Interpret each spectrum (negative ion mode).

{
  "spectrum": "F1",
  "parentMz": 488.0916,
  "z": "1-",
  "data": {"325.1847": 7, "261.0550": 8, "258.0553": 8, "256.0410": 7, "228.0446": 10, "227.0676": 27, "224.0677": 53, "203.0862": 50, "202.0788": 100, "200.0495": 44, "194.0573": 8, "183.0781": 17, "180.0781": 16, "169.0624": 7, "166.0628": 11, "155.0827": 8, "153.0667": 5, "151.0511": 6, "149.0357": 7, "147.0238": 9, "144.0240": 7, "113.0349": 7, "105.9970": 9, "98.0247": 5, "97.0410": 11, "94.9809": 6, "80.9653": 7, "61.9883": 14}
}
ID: Ranked ion formulas (unconfirmed): C25H18N3O6S- 0.13. Retention time: 9.8 min. Collision energy 30.

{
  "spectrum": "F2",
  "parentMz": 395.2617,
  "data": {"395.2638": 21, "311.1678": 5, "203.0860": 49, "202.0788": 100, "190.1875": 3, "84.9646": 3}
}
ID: Ranked ion formulas (unconfirmed): C23H39O3S- 0.78. The first would be C23H40O3S as [M-H]-. The spectrum may be mixed. Retention time: 9.7 min. Collision energy 30.

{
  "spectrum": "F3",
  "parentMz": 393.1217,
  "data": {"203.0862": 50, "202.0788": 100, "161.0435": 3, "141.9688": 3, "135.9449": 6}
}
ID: Ranked ion formulas (unconfirmed): C16H25O9S- 0.16; C20H26ClN2S2- 0.09. The spectrum may be mixed. Retention time: 9.8 min. Collision energy 30.

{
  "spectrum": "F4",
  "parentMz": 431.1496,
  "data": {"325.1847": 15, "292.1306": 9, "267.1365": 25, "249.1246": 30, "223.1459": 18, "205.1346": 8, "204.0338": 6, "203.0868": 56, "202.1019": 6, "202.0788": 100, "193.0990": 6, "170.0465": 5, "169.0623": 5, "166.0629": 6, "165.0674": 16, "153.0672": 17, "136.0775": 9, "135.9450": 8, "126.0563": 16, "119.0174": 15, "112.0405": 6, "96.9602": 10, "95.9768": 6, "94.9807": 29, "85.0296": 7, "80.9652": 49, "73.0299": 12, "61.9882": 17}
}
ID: Ranked ion formulas (unconfirmed): C18H27N2O8S- 0.24. Retention time: 9.8 min. Collision energy 30.

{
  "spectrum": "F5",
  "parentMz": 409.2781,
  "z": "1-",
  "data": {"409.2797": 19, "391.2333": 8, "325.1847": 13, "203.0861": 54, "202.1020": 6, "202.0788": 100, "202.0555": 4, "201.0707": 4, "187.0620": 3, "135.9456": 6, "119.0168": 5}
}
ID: Ranked ion formulas (unconfirmed): C24H41O3S- 0.64. The first would be C24H42O3S as [M-H]-. Assuming C24H41O3S-: fragment formulas: 325.1847 C18H29O3S-, 119.0168 C4H7O2S-. The spectrum may be mixed. Retention time: 9.8 min. Collision energy 30.

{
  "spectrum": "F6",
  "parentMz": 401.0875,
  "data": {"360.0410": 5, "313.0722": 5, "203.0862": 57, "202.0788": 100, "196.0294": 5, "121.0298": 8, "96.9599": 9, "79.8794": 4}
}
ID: Unknown. The spectrum may be mixed. Retention time: 9.7 min. Collision energy 30.

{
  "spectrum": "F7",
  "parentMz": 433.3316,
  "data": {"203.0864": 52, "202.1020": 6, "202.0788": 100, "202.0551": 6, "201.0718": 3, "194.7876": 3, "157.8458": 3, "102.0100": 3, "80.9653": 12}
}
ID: Ranked ion formulas (unconfirmed): C27H45O4- 0.81. The spectrum may be mixed. Retention time: 9.8 min. Collision energy 30.

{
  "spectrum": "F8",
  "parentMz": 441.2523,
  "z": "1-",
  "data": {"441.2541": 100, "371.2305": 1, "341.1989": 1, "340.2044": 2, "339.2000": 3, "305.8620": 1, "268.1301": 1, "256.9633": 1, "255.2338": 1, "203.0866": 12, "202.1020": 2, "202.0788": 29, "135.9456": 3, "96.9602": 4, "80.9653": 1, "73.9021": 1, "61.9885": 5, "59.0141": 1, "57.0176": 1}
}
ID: Ranked ion formulas (unconfirmed): C22H38N2O5P- 0.18. Retention time: 9.8 min. Collision energy 30.

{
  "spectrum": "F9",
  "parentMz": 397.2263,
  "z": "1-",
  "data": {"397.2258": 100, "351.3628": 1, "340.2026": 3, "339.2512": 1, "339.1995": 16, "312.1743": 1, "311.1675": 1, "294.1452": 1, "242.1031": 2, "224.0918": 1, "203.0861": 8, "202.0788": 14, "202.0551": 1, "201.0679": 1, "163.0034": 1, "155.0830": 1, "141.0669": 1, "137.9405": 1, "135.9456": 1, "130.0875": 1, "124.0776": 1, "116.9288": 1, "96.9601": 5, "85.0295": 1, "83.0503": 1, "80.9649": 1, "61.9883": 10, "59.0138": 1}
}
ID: No confident match or formula. Retention time: 9.8 min. Collision energy 30.

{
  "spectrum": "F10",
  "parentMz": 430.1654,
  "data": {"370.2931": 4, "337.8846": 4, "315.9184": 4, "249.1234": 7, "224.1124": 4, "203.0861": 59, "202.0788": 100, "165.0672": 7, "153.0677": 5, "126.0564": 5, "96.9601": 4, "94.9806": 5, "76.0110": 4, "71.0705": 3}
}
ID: Ranked ion formulas (unconfirmed): C18H28N3O7S- 0.48. The spectrum may be mixed. Retention time: 9.7 min. Collision energy 30.

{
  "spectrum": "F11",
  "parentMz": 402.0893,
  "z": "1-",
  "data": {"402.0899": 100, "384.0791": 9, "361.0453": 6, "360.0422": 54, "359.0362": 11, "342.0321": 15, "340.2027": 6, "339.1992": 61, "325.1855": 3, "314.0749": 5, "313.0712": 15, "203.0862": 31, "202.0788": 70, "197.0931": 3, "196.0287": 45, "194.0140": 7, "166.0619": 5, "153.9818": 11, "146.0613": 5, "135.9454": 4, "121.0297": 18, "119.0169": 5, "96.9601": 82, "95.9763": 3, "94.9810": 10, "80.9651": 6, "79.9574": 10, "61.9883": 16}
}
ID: Losses from the precursor: H2O to 384.0791, C3H6 to 360.0422. Retention time: 9.7 min. Collision energy 30.

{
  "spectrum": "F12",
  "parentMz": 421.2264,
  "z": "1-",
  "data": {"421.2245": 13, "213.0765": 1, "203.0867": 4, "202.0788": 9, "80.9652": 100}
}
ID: Likely Docusate, CCCCC(CC)COC(=O)CC(C(=O)OCC(CC)CCCC)S(=O)(=O)O or a close isomer (C20H38O7S, [M-H]-). Class: Fatty Acyls. Retention time: 9.7 min. Collision energy 30.
Fragment ions: 80.9652 HO3S- | 421.2245 precursor
Ranked candidates for C20H38O7S [M-H]-: Docusate, CCCCC(CC)COC(=O)CC(C(=O)OCC(CC)CCCC)S(=O)(=O)O 0.29 | 1,4-dioctoxy-1,4-dioxobutane-2-sulfonic acid, CCCCCCCCOC(=O)CC(C(=O)OCCCCCCCC)S(=O)(=O)O 0.06 | 1,4-di(octan-4-yloxy)-1,4-dioxobutane-2-sulfonic acid, CCCCC(CCC)OC(=O)CC(C(=O)OC(CCC)CCCC)S(=O)(=O)O 0.05 | 2,3-bis(2-ethylhexyl)-2-sulfobutanedioic acid, CCCCC(CC)CC(C(=O)O)C(CC(CC)CCCC)(C(=O)O)S(=O)(=O)O 0.04 | 1,4-di(octan-3-yloxy)-1,4-dioxobutane-2-sulfonic acid, CCCCCC(CC)OC(=O)CC(C(=O)OC(CC)CCCCC)S(=O)(=O)O 0.04 | something else 0.52

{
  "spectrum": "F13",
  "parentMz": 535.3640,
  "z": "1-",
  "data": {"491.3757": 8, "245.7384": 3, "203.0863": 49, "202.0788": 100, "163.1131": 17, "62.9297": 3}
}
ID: Ranked ion formulas (unconfirmed): C31H51O7- 0.84. The first would be C31H52O7 as [M-H]-. Assuming C31H51O7-: fragments: 491.3757 C30H51O5-, 163.1131 C11H15O-. Retention time: 9.7 min. Collision energy 30.

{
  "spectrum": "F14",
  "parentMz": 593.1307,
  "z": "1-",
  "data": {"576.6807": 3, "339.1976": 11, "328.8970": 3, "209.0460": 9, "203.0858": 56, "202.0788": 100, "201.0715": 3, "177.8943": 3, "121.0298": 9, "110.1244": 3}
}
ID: Ranked ion formulas (unconfirmed): C22H31N2O13P2- 0.13. The spectrum may be mixed. Retention time: 9.7 min. Collision energy 30.

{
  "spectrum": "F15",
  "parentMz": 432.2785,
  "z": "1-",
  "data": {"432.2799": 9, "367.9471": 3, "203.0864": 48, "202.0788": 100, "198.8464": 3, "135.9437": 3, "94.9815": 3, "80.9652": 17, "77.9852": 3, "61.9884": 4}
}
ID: Ranked ion formulas (unconfirmed): C22H42NO5S- 0.89. The first would be C22H43NO5S as [M-H]-. Retention time: 9.8 min. Collision energy 30.

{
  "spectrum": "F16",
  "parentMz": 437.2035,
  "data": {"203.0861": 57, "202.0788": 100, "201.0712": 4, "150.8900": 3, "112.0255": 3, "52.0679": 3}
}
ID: Ranked ion formulas (unconfirmed): C20H29N4O7- 0.35. The spectrum may be mixed. Retention time: 9.8 min. Collision energy 30.

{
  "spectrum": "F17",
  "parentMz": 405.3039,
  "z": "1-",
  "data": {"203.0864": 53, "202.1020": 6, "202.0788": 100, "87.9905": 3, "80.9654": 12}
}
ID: Ranked ion formulas (unconfirmed): C22H45O4S- 0.25. The spectrum may be mixed. Retention time: 9.7 min. Collision energy 30.

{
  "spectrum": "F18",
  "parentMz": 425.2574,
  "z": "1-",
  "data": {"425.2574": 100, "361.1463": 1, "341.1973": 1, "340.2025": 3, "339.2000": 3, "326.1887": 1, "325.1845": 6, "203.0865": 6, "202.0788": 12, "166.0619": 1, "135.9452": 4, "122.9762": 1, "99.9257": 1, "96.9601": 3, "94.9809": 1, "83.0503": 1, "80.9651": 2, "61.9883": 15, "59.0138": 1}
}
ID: Ranked ion formulas (unconfirmed): C22H38N2O4P- 0.15. Retention time: 9.8 min. Collision energy 30.

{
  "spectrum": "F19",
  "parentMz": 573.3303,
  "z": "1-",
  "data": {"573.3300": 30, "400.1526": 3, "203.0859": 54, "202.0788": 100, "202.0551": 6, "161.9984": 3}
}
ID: Ranked ion formulas (unconfirmed): C28H50N2O8P- 0.15. Retention time: 9.8 min. Collision energy 30.

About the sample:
Acquired on: Thermo Orbitrap Exploris 120
Study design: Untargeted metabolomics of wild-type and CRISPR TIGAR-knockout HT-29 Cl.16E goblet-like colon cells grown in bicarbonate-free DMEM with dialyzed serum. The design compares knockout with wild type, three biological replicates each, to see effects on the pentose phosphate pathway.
Run details: run type: pooled QC; material: Tumor cells; chromatography: HILIC; ACQUITY UPLC BEH Amide (150 x 2.1 mm, 1.7 μm)
Title: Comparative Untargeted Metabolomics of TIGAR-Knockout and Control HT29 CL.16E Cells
